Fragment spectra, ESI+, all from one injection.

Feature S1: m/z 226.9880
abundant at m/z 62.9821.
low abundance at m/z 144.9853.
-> Reads as salt cluster ion (C4H7O5Na4+). Estimated probability 0.97. Observed at 434 s. Energy setting: 35.

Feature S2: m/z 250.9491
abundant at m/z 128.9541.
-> Reads as inorganic or metal-containing ion. Estimated probability 0.80. Observed at 436 s. Energy setting: 35.

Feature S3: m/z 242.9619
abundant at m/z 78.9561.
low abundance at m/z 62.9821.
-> Reads as salt cluster ion (C4H7O5Na3K+). Estimated probability 0.97. Observed at 434 s. Energy setting: 35.

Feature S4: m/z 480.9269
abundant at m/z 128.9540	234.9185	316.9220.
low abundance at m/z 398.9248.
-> Reads as inorganic or metal-containing ion. Estimated probability 0.80. Observed at 437 s. Energy setting: 35.

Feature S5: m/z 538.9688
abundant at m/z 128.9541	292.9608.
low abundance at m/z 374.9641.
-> Reads as inorganic or metal-containing ion. Estimated probability 0.80. Observed at 435 s. Energy setting: 35.

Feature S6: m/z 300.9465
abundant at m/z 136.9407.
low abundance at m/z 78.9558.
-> Reads as salt cluster ion (C6H9O6Na2K2+). This scan alone may not settle the call. Estimated probability 0.95. Observed at 433 s. Energy setting: 35.

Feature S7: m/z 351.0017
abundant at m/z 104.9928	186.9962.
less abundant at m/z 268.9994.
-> Reads as salt cluster ion (C8H12O8Na5+). Estimated probability 0.97. Observed at 434 s. Energy setting: 35.

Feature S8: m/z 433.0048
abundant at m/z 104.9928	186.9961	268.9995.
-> Reads as salt cluster ion (C10H15O10Na6+). Estimated probability 0.87. Observed at 435 s. Energy setting: 35.

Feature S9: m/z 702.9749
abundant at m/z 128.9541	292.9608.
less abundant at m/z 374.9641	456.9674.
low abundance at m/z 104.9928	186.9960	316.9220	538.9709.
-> Reads as salt cluster ion (C12H20N2O19Na9+). Estimated probability 0.76. Observed at 436 s. Energy setting: 35.

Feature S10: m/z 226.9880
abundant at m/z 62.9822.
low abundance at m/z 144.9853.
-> Reads as salt cluster ion (C4H7O5Na4+). Estimated probability 0.97. Observed at 440 s. Energy setting: 35.

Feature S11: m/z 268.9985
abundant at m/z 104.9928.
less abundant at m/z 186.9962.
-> Reads as salt cluster ion (C6H9O6Na4+). Estimated probability 0.97. Observed at 433 s. Energy setting: 35.

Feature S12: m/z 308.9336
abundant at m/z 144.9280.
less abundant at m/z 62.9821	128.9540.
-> Reads as inorganic or metal-containing ion. Estimated probability 0.80. Observed at 435 s. Energy setting: 35.

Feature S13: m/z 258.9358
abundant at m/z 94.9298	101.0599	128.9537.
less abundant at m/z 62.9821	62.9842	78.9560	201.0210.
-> Reads as inorganic or metal-containing ion. Estimated probability 0.80. Observed at 434 s. Energy setting: 35.

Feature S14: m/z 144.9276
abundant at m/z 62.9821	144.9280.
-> Reads as inorganic or metal-containing ion. Estimated probability 0.65. Observed at 433 s. Energy setting: 35.

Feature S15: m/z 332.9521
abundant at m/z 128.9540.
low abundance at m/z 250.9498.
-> Reads as inorganic or metal-containing ion. This scan alone may not settle the call. Estimated probability 0.78. Observed at 437 s. Energy setting: 35.

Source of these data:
Organism or sample type: Vibrio cholerae
Acquired on: Thermo Fusion Orbitrap
This injection: method: hilic pos; material: bacterial cells; strain: N16961 background
Data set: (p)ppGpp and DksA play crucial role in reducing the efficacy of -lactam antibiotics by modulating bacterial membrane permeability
